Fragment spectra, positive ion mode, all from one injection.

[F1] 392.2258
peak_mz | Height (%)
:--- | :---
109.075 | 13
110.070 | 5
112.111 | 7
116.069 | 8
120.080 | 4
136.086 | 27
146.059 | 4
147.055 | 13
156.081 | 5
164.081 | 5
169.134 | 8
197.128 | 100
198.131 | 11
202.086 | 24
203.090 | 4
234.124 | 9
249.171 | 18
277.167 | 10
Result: Low-mass fragments fit 116.069 C5H10NO2+, 112.111 C7H14N+. Retention time: 150 s.

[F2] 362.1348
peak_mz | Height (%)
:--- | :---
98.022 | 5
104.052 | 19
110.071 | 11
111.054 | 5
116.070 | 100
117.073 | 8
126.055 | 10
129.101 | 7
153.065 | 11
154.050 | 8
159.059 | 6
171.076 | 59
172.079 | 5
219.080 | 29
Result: Assigned ions: 219.080 C8H15N2O3S+, 171.076 C7H11N2O3+, 153.065 C7H9N2O2+, 116.070 C5H10NO2+, 110.071 C5H8N3+, 104.052 C4H10NS+. [M+H]+ of C14H23N3O6S; a weak lead is Asp-Met-Pro, CSCCC(NC(=O)C(N)CC(=O)O)C(=O)N1CCCC1C(=O)O or something close to it. (p = 0.52). Retention time: 159 s.
Structure candidates for C14H23N3O6S [M+H]+, most likely first: Asp-Met-Pro, CSCCC(NC(=O)C(N)CC(=O)O)C(=O)N1CCCC1C(=O)O (41%); Met-Asp-Pro, CSCCC(N)C(=O)NC(CC(=O)O)C(=O)N1CCCC1C(=O)O (4%); other (55%)

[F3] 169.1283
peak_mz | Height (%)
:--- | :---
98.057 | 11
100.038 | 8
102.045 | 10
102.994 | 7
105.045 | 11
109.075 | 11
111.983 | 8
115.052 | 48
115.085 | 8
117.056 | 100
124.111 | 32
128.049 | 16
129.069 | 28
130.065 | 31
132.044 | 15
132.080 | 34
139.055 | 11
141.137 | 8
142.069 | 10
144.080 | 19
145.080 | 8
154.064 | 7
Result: Unknown. Retention time: 167 s.

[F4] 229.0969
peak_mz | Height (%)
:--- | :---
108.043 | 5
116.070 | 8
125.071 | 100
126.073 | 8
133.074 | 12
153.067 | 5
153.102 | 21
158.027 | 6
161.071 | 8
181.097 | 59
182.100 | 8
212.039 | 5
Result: C10H17N2O2S+; most likely C10H16N2O2S as [M+H]+. No structure assigned. This scan alone may not settle the call. (p = 0.88). Retention time: 170 s.
Structure candidates for C10H16N2O2S [M+H]+, most likely first: cyclo(methionylpropyl), CSCCC1NC(=O)C2CCCN2C1=O (43%); other (57%)

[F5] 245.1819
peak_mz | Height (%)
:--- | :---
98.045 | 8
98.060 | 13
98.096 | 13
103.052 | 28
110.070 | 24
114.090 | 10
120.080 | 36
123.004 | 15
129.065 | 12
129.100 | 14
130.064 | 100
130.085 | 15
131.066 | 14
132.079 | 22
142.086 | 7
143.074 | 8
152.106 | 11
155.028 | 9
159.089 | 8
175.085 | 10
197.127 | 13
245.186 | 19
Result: No annotation. Retention time: 177 s.

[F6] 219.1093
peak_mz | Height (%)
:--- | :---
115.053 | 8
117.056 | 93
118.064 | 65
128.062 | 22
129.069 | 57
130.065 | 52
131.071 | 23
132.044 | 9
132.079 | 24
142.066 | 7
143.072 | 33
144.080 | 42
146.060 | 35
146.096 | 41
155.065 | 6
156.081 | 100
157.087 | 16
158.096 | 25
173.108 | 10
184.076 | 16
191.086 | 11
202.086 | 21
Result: Losses from the precursor: C2H5NO2 to 144.080. C12H15N2O2+; most likely C12H14N2O2 as [M+H]+. No structure assigned. (p = 0.72). Retention time: 197 s.

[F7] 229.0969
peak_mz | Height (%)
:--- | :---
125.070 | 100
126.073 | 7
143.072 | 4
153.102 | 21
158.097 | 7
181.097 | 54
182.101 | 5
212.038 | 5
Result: [M+H]+ of C10H16N2O2S; a weak lead is cyclo(methionylpropyl), CSCCC1NC(=O)C2CCCN2C1=O or something close to it. (p = 0.56). Retention time: 199 s.
Structure candidates for C10H16N2O2S [M+H]+, most likely first: cyclo(methionylpropyl), CSCCC1NC(=O)C2CCCN2C1=O (56%); other (44%)

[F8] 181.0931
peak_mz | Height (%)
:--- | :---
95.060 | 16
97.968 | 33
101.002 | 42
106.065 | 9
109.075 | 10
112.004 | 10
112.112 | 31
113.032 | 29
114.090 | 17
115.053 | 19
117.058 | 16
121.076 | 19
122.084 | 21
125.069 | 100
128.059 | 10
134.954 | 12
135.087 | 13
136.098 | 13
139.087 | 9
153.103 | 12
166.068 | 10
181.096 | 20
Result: Losses from the precursor: CH2O2 to 135.087, C5H8 to 113.032. Low-mass fragments fit 113.032 C4H5N2O2+, 112.112 C7H14N+. Retention time: 200 s.

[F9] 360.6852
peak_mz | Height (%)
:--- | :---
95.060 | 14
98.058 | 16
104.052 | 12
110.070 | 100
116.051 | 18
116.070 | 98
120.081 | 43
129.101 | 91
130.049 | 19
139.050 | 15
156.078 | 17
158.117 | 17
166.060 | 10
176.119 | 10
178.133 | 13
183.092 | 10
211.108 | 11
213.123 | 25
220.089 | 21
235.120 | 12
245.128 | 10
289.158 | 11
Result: Low-mass fragments fit 116.070 C5H10NO2+. Retention time: 202 s.

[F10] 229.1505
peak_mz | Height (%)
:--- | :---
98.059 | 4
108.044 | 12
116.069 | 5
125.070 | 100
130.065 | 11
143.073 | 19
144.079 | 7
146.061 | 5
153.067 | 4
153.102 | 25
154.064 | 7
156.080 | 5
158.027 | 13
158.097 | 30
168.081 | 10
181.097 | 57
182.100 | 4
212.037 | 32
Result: Tentative composition C11H21N2O3+. This scan alone may not settle the call. (p = 0.56). Retention time: 204 s.

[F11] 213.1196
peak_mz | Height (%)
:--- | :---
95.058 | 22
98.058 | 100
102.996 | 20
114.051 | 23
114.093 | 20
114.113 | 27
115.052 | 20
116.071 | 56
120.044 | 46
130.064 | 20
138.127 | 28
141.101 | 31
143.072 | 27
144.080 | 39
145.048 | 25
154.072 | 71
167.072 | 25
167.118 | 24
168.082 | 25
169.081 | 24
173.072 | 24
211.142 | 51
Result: Low-mass fragments fit 116.071 C5H10NO2+. Ranked ion formulas (unconfirmed): C10H17N2O3+ 0.34. Retention time: 204 s.

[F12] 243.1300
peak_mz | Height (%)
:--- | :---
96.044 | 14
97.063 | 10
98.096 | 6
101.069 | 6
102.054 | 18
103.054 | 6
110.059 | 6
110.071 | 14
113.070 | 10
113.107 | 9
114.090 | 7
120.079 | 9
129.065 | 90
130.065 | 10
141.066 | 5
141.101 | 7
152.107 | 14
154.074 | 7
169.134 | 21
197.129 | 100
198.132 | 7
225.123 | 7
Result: Tentative composition C11H19N2O4+. This scan alone may not settle the call. (p = 0.75). Retention time: 206 s.
Structure candidates for C11H18N2O4 [M+H]+, most likely first: Pyroglutamylleucine, CC(C)CC(NC(=O)C1CCC(=O)N1)C(=O)O (7%); CC(C)CC1NC(=O)C(CCC(=O)O)NC1=O (3%); other (90%)

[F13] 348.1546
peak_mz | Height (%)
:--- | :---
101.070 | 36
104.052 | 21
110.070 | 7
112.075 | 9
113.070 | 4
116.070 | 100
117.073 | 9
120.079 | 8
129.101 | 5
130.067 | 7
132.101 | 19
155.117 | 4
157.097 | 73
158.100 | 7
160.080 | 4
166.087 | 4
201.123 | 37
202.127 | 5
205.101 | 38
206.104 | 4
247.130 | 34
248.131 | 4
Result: Fragment formulas: 201.123 C9H17N2O3+, 157.097 C7H13N2O2+, 132.101 C6H14NO2+, 116.070 C5H10NO2+, 104.052 C4H10NS+, 101.070 C4H9N2O+. C14H26N3O5S+; most likely C14H25N3O5S as [M+H]+. No structure assigned. (p = 0.79). Retention time: 207 s.
Structure candidates for C14H25N3O5S [M+H]+, most likely first: Thr-Met-Pro, CSCCC(NC(=O)C(N)C(C)O)C(=O)N1CCCC1C(=O)O (24%); other (76%)

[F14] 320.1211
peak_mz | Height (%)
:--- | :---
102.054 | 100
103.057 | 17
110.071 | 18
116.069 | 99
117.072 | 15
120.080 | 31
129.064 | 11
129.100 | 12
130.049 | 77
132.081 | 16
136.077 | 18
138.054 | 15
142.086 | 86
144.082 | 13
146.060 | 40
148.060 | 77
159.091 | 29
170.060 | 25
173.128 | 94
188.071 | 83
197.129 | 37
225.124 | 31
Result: Tentative composition C15H18N3O5+. (p = 0.56). Retention time: 208 s.

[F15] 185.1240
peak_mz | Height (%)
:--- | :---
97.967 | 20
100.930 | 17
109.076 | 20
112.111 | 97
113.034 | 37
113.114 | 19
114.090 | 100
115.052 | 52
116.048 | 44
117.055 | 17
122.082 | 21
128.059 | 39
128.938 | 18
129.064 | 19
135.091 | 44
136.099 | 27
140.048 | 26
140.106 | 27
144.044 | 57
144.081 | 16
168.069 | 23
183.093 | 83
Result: Low-mass fragments fit 112.111 C7H14N+. Retention time: 210 s.

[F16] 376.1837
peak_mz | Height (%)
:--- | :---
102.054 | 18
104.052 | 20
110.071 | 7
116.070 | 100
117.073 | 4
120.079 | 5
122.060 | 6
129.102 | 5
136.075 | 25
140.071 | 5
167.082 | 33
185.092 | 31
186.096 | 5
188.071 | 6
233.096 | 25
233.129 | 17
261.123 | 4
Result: Tentative composition C19H26N3O5+. (p = 0.58). Retention time: 212 s.
Structure candidates for C19H25N3O5 [M+H]+, most likely first: Pro-Tyr-Pro, O=C(NC(Cc1ccc(O)cc1)C(=O)N1CCCC1C(=O)O)C1CCCN1 (38%); other (62%)

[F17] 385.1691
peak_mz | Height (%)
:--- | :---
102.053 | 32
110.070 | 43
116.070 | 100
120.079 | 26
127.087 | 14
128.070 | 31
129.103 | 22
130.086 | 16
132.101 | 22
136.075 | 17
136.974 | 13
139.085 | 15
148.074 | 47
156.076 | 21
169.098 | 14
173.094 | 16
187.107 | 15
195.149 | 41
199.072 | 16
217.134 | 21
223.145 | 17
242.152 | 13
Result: Low-mass fragments fit 116.070 C5H10NO2+, 102.053 C4H8NO2+. Retention time: 213 s.

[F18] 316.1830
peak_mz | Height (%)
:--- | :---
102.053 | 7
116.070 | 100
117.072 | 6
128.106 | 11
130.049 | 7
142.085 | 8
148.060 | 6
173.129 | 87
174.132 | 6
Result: Fragment formulas: 173.129 C8H17N2O2+, 142.085 C7H12NO2+, 130.049 C5H8NO3+, 128.106 C7H14NO+, 116.070 C5H10NO2+, 102.053 C4H8NO2+. C14H26N3O5+; most likely C14H25N3O5 as [M+H]+. No structure assigned. (p = 1.00). Retention time: 214 s.
Structure candidates for C14H25N3O5 [M+H]+, most likely first: Thr-Val-Pro, CC(C)C(NC(=O)C(N)C(C)O)C(=O)N1CCCC1C(=O)O (13%); Ser-Ile-Pro, CCC(C)C(NC(=O)C(N)CO)C(=O)N1CCCC1C(=O)O (8%); Ser-Leu-Pro, CC(C)CC(NC(=O)C(N)CO)C(=O)N1CCCC1C(=O)O (4%); other (75%)

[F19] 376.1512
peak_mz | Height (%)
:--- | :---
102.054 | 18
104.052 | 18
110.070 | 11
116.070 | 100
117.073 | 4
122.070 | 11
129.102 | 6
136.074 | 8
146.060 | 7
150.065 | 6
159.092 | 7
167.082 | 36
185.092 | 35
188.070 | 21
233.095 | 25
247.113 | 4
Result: C15H26N3O6S+; most likely C15H25N3O6S as [M+H]+. No structure assigned. (p = 0.81). Retention time: 216 s.
Structure candidates for C15H25N3O6S [M+H]+, most likely first: Glu-Met-Pro, CSCCC(NC(=O)C(N)CCC(=O)O)C(=O)N1CCCC1C(=O)O (43%); other (57%)

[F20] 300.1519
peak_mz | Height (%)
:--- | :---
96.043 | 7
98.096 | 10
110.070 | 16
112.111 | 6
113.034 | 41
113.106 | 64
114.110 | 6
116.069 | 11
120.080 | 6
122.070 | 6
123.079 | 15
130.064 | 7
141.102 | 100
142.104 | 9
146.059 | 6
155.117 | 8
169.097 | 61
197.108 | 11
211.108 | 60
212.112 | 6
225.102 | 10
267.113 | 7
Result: Tentative composition C13H22N3O5+. This scan alone may not settle the call. (p = 0.52). Retention time: 218 s.

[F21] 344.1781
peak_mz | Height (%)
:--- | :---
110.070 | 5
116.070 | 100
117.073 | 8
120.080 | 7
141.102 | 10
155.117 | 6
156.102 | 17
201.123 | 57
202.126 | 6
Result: C15H26N3O6+; most likely C15H25N3O6 as [M+H]+. No structure assigned. Likely class: Carboxylic acids and derivatives. (p = 0.84). Retention time: 218 s.
Structure candidates for C15H25N3O6 [M+H]+, most likely first: Asp-Ile-Pro, CCC(C)C(NC(=O)C(N)CC(=O)O)C(=O)N1CCCC1C(=O)O (28%); Asp-Leu-Pro, CC(C)CC(NC(=O)C(N)CC(=O)O)C(=O)N1CCCC1C(=O)O (5%); other (67%)

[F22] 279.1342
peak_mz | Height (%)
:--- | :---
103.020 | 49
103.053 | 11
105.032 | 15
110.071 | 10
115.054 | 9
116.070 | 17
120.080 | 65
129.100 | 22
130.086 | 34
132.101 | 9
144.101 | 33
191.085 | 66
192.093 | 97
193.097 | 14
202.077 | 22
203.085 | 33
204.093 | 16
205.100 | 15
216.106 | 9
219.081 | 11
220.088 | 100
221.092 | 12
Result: Low-mass fragments fit 116.070 C5H10NO2+. Ranked ion formulas (unconfirmed): C11H23N2O4S+ 0.47. Retention time: 221 s.

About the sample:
Source: Photorhabdus or Xenorhabdus
MS platform: impact
Preparation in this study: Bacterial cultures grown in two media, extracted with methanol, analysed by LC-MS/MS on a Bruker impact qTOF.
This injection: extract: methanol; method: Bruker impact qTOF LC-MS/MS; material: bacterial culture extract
Dataset: PhotoXeno Thai screen
Keywords: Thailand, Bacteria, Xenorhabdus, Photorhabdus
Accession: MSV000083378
